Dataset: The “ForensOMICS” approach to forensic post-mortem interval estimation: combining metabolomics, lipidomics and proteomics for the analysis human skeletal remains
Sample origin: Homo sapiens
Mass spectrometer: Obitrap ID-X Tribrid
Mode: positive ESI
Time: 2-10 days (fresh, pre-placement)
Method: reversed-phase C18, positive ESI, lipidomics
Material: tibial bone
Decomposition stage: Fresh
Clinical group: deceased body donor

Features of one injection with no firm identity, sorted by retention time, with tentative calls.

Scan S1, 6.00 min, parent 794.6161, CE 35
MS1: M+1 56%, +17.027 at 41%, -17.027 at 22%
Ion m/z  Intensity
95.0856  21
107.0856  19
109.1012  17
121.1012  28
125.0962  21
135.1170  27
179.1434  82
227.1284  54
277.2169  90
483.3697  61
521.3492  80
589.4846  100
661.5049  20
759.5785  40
Precursor loses H2O + NH3 to 759.5785. Low-mass fragments fit 125.0962 C8H13O+, 109.1012 C8H13+, 107.0856 C8H11+, 95.0856 C7H11+. No formula scored well. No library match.

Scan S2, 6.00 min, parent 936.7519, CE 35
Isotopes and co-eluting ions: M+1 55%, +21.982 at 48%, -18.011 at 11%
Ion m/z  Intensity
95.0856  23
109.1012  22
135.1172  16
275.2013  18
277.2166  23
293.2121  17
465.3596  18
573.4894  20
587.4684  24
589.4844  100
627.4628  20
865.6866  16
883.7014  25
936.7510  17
Low-mass fragments fit 109.1012 C8H13+, 95.0856 C7H11+. No formula scored well. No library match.

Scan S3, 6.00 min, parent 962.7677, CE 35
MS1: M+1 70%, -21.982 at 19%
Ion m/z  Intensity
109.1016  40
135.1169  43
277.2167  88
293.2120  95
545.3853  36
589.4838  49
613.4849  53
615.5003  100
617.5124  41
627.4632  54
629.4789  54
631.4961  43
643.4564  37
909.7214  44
Best ion formula, uncertain: C57H104NO10+.
Assigned peaks: m/z 909.7214 C57H97O8+; m/z 631.4961 C39H67O6+; m/z 629.4789 C39H65O6+; m/z 617.5124 C39H69O5+; m/z 615.5003 C39H67O5+; m/z 613.4849 C39H65O5+; m/z 589.4838 C37H65O5+; m/z 545.3853 C33H53O6+; m/z 293.2120 C18H29O3+; m/z 277.2167 C18H29O2+; m/z 109.1016 C8H13+

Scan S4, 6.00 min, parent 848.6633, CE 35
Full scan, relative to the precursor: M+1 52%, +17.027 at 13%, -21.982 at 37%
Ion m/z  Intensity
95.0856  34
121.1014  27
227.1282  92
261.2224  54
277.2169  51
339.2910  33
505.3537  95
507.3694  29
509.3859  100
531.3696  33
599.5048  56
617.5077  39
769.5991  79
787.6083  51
Low-mass fragments fit 95.0856 C7H11+. No formula scored well. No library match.

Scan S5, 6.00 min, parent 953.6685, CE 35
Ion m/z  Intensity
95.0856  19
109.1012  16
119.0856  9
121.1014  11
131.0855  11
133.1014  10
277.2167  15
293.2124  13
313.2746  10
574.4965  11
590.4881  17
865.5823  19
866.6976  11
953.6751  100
Low-mass fragments fit 133.1014 C10H13+, 131.0855 C10H11+, 119.0856 C9H11+, 109.1012 C8H13+, 95.0856 C7H11+. No formula scored well. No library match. The spectrum may be mixed.

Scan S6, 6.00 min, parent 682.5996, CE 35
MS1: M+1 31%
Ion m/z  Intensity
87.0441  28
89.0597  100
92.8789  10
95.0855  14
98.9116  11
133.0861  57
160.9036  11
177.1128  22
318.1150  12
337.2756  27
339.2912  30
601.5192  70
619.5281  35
Best ion formula, uncertain: C41H80NO6+.
Assigned peaks: m/z 619.5281 C39H71O5+; m/z 601.5192 C39H69O4+; m/z 339.2912 C24H37N+•; m/z 337.2756 C24H35N+•; m/z 95.0855 C7H11+; m/z 87.0441 C4H7O2+

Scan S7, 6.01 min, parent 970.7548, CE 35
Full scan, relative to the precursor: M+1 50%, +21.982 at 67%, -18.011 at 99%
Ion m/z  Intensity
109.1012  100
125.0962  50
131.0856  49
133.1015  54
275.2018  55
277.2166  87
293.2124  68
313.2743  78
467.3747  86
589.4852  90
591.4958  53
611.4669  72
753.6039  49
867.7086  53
Low-mass fragments fit 133.1015 C10H13+, 131.0856 C10H11+, 125.0962 C8H13O+, 109.1012 C8H13+. No formula scored well. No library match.

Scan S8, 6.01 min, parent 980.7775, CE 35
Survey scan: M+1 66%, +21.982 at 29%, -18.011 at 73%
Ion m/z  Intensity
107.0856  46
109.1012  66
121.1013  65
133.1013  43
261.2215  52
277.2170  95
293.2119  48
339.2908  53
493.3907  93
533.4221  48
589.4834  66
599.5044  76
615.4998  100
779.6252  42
Low-mass fragments fit 133.1013 C10H13+, 109.1012 C8H13+, 107.0856 C8H11+. No formula scored well. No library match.
